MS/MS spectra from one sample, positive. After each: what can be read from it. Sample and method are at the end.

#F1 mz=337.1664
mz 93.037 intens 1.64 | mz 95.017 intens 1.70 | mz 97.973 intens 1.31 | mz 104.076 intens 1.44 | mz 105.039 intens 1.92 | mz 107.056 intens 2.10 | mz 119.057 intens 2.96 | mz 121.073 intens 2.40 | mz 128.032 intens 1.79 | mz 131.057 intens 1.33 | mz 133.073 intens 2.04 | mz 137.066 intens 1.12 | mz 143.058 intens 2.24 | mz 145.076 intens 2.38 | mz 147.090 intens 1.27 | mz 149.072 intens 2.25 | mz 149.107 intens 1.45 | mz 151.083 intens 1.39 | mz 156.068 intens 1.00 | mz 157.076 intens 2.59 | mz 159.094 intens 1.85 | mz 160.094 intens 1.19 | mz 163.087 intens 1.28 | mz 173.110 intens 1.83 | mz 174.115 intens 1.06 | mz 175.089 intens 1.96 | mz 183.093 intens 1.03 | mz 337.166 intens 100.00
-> Best ion formula, uncertain: C19H21N4O2+. Eluted at 5.1 min.

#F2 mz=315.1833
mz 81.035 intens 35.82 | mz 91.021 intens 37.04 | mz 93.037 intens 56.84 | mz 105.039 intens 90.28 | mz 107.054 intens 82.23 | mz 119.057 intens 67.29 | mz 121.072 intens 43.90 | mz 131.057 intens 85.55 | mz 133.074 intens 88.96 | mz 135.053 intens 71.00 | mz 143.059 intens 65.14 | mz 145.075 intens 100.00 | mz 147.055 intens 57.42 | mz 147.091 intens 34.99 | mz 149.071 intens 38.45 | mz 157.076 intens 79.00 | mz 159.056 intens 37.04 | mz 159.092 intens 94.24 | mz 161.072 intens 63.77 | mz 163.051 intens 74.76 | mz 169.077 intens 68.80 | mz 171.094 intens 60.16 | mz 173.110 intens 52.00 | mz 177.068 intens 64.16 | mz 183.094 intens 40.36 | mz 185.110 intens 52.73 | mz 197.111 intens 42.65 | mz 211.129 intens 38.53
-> Fragments with one fitting formula: 157.076 C10H9N2+. Eluted at 5.1 min.

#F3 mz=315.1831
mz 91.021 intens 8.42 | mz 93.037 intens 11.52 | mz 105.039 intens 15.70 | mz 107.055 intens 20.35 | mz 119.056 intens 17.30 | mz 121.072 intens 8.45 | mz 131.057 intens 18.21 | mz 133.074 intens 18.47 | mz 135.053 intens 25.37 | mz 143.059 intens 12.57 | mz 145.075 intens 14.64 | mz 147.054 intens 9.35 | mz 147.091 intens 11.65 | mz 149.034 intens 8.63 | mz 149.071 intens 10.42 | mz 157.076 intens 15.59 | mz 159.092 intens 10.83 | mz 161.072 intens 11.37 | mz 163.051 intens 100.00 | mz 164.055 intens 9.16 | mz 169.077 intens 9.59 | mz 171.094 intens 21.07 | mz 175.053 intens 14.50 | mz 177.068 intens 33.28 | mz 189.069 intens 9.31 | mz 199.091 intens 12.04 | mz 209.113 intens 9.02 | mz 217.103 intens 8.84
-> Fragments with one fitting formula: 157.076 C10H9N2+. Eluted at 5.1 min.

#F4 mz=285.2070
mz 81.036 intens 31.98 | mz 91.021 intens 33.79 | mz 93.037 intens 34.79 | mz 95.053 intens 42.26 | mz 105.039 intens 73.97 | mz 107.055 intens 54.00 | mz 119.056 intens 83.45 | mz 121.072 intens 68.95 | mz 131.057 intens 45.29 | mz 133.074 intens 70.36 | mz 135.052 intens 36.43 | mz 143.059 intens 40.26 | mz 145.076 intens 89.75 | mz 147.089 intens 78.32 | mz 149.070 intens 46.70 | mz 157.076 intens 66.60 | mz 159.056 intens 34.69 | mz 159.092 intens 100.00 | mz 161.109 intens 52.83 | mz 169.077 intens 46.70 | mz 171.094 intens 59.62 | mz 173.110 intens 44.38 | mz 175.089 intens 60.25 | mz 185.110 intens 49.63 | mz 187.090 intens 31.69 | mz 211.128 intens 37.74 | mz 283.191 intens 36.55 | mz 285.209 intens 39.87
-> Fragments with one fitting formula: 157.076 C10H9N2+, 145.076 C9H9N2+. Eluted at 5.1 min.

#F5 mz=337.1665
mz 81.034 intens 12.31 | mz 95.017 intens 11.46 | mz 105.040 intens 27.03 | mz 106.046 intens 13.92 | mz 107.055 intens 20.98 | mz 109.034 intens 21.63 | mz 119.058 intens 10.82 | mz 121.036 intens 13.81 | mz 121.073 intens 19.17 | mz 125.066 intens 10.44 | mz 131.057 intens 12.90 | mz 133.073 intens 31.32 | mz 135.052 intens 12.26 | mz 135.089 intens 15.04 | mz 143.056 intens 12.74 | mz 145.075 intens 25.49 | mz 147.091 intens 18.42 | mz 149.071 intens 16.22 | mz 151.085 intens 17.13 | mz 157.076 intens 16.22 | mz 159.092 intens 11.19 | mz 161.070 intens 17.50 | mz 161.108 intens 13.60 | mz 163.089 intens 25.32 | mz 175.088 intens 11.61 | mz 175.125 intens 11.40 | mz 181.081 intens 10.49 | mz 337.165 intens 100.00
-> Fragments with one fitting formula: 157.076 C10H9N2+, 81.034 C5H5O+. Eluted at 5.2 min.

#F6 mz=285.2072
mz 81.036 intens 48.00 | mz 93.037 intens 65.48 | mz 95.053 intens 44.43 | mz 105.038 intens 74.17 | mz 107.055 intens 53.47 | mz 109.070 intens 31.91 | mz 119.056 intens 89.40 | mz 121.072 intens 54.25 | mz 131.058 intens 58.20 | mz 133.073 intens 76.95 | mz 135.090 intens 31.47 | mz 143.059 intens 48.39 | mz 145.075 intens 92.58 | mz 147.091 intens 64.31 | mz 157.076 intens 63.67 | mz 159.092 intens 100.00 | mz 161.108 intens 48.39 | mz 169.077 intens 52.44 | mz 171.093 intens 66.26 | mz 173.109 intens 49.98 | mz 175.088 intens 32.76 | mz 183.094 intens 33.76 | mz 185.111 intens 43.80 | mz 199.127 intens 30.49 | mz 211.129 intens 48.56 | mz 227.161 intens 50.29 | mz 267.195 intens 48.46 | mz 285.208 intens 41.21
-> Fragments with one fitting formula: 169.077 C11H9N2+, 157.076 C10H9N2+. Eluted at 5.1 min.

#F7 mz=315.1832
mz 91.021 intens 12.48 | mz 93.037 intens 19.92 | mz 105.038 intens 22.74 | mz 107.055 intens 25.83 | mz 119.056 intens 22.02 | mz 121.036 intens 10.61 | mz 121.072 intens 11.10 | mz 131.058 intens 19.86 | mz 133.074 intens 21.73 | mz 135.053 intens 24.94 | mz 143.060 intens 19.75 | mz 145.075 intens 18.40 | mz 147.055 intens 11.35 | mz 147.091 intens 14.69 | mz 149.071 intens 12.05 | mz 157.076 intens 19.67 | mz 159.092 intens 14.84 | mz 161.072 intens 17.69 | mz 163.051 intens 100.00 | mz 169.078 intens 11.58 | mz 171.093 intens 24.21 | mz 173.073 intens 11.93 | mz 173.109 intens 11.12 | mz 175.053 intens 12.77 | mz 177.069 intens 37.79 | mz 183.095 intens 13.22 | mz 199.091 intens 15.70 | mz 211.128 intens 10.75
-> Fragments with one fitting formula: 157.076 C10H9N2+. Eluted at 5.2 min.

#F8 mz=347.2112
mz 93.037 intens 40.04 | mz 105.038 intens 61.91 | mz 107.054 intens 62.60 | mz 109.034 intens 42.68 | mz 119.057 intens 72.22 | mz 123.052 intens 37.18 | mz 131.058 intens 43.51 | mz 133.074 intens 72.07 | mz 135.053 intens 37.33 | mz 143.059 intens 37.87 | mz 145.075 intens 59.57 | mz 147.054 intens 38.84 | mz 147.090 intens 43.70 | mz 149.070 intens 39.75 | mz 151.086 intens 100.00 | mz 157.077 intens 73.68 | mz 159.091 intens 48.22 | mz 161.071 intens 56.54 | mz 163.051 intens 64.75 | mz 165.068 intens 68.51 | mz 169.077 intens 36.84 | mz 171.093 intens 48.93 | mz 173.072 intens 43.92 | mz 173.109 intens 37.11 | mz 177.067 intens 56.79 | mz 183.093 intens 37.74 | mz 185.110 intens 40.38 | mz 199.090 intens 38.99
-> Fragments with one fitting formula: 157.077 C10H9N2+. Eluted at 5.1 min.

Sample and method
Source: Sarcophyton glaucum
MS platform: maXis
Preparation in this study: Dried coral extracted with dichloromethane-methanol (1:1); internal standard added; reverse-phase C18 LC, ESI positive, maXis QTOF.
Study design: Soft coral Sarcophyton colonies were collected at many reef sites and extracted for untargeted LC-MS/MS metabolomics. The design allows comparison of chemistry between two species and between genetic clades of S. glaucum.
This injection: method: C18 reverse phase, ESI positive, maXis; genotype: clade D; latitude and longitude as deposited: 7.27 N, 134.53 E; material: soft coral tissue, dried; extract: dichloromethane-methanol (1:1)
Study: Sarcophyton coral samples from Palau
Tags: coral
